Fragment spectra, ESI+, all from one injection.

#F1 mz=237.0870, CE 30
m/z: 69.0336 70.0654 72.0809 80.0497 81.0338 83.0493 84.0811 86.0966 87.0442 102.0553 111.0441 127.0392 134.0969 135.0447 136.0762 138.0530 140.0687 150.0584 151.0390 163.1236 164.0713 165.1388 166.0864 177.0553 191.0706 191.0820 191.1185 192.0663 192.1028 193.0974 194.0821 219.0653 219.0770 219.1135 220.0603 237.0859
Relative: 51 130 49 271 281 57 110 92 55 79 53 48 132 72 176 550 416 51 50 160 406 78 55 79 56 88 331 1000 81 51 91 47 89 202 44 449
ann: [C4H5O+] [C4H8N+] - [C5H6N+] [C5H5O+] [C5H7O+] [C5H10N+] - [C4H7O2+] [C4H8NO2+] [C6H7O2+] [C6H7O3+] [C9H12N+] [C8H7O2+] [C8H10NO+] - - - [C8H7O3+ (C3H6N2O lost)] - [C9H10NO2+ (C2H3NO2 lost)] - [C9H12NO2+ (C2HNO2 lost)] [C10H9O3+ (CH4N2O lost)] - [C10H11N2O2+ (CH2O2 lost)] - [C10H10NO3+ (CH3NO lost)] - [C10H13N2O2+ (CO2 lost)] [C10H12NO3+ (HNCO lost)] - [C11H11N2O3+ (H2O lost)] - - [C11H13N2O4+ (precursor)]
Best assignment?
Best ion formula, uncertain: C11H13N2O4+. The call may need more than this one scan.

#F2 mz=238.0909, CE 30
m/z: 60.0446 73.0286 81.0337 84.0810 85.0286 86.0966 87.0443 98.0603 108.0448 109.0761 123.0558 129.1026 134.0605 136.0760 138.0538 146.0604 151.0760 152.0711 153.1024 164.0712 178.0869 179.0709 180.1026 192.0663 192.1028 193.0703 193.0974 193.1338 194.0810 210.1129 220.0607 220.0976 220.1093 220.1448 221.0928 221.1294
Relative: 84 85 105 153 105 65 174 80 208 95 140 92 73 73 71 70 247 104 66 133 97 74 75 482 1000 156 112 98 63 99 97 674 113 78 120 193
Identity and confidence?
Small ions: 152.0711 C8H10NO2+, 146.0604 C9H8NO+, 136.0760 C8H10NO+, 134.0605 C8H8NO+, 108.0448 C6H6NO+, 98.0603 C5H8NO+, 87.0443 C4H7O2+, 86.0966 C5H12N+, 85.0286 C4H5O2+, 84.0810 C5H10N+, 81.0337 C5H5O+, 73.0286 C3H5O2+, 60.0446 C2H6NO+. Possible markers: 84.0810 (lysine or pipecolate immonium). Formula: undetermined. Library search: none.

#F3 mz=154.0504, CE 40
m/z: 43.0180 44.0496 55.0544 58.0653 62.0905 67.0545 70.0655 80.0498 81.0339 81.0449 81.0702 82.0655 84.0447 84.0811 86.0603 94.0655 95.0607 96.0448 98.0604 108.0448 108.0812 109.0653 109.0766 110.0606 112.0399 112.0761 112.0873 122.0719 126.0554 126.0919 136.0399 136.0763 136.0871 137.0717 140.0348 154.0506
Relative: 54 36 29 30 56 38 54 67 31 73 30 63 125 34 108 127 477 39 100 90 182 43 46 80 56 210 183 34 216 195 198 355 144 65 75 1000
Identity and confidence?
Likely formula C7H7NO3 ([M+H]+, ion C7H8NO3+).

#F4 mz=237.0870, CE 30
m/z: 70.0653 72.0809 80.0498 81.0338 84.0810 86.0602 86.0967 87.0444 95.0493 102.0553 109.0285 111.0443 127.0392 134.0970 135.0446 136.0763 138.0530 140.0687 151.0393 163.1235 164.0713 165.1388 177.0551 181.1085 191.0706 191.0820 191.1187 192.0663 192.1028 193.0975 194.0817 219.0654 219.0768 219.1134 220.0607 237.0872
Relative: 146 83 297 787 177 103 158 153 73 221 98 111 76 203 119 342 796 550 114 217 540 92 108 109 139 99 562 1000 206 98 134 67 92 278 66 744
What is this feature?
Losses from the precursor: HNCO to 194.0817, CH3NO to 192.0663. Small ions: 136.0763 C8H10NO+, 134.0970 C9H12N+, 127.0392 C6H7O3+, 111.0443 C6H7O2+, 102.0553 C4H8NO2+, 95.0493 C6H7O+, 87.0444 C4H7O2+, 86.0602 C4H8NO+, 84.0810 C5H10N+, 81.0338 C5H5O+, 80.0498 C5H6N+, 72.0809 C4H10N+, 70.0653 C4H8N+. Possible markers: 136.0763 (tyrosine immonium), 84.0810 (lysine or pipecolate immonium). Formula: undetermined. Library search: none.

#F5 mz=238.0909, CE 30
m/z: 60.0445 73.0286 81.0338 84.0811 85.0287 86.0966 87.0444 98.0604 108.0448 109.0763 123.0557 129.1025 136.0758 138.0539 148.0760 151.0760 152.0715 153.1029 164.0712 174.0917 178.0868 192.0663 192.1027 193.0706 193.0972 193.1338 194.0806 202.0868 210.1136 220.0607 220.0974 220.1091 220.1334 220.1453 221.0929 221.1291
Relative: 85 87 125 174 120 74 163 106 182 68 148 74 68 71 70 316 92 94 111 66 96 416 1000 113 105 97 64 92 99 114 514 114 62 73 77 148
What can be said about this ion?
Small ions: 152.0715 C8H10NO2+, 108.0448 C6H6NO+, 98.0604 C5H8NO+, 87.0444 C4H7O2+, 86.0966 C5H12N+, 85.0287 C4H5O2+, 84.0811 C5H10N+, 81.0338 C5H5O+, 73.0286 C3H5O2+, 60.0445 C2H6NO+. Possible markers: 84.0811 (lysine or pipecolate immonium). Formula: undetermined. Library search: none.

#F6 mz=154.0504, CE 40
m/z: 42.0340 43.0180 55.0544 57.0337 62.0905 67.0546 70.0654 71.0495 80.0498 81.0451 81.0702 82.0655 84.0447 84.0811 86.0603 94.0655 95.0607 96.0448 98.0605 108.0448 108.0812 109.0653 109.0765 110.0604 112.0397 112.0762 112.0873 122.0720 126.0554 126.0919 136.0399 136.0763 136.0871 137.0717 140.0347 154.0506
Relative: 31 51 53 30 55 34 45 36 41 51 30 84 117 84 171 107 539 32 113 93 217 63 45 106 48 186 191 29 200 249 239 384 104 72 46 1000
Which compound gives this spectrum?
Likely formula C7H7NO3 ([M+H]+, ion C7H8NO3+).

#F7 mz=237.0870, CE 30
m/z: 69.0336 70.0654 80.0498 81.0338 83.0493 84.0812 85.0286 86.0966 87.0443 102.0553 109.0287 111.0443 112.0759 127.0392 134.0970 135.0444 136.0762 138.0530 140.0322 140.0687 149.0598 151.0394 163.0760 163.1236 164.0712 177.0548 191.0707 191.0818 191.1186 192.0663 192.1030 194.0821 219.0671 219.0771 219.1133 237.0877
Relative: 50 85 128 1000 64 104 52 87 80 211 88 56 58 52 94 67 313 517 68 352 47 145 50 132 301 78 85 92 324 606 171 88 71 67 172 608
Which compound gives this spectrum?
Losses from the precursor: CH3NO to 192.0663. Small ions: 151.0394 C8H7O3+, 136.0762 C8H10NO+, 134.0970 C9H12N+, 127.0392 C6H7O3+, 112.0759 C6H10NO+, 111.0443 C6H7O2+, 109.0287 C6H5O2+, 102.0553 C4H8NO2+, 87.0443 C4H7O2+, 85.0286 C4H5O2+, 84.0812 C5H10N+, 83.0493 C5H7O+, 81.0338 C5H5O+, 80.0498 C5H6N+, 70.0654 C4H8N+. Possible markers: 136.0762 (tyrosine immonium). Formula: undetermined. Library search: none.

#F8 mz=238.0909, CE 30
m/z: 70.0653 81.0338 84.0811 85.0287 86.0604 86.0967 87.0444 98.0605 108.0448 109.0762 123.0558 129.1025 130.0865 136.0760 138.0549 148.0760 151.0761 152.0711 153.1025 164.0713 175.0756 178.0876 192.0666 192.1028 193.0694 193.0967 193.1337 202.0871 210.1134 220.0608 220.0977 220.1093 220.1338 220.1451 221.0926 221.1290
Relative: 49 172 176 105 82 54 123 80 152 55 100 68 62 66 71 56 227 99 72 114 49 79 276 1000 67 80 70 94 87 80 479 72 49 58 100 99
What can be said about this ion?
Small ions: 152.0711 C8H10NO2+, 151.0761 C9H11O2+, 130.0865 C6H12NO2+, 108.0448 C6H6NO+, 98.0605 C5H8NO+, 87.0444 C4H7O2+, 86.0967 C5H12N+, 86.0604 C4H8NO+, 85.0287 C4H5O2+, 84.0811 C5H10N+, 81.0338 C5H5O+. Possible markers: 84.0811 (lysine or pipecolate immonium). Formula: undetermined. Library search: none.

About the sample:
MS platform: Thermo Orbitrap Exploris 480
Run details: material: feces; extract: 50% methanol, C18 solid phase extraction; clinical group: ME/CFS patient; sample source: Fecal sample; condition: MECFS; chromatography: Reversed phase; CORTECS UPLC T3 (50 x 2.1mm, 1.6um)
Dataset: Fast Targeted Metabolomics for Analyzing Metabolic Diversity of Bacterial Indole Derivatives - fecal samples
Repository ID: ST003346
